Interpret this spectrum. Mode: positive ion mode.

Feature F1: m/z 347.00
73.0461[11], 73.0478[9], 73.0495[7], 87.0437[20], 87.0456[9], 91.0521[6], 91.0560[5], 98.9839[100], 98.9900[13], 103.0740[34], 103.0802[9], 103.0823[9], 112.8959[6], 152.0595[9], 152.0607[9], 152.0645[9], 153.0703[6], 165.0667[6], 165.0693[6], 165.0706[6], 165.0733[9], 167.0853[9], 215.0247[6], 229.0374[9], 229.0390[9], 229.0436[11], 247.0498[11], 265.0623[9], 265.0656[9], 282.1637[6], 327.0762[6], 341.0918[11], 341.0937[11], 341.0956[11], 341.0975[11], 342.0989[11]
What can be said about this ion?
Low-mass fragments fit 87.0437 C4H7O2+. Formula: undetermined. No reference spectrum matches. Elutes at 237 s.

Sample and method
Run type: blank
Method: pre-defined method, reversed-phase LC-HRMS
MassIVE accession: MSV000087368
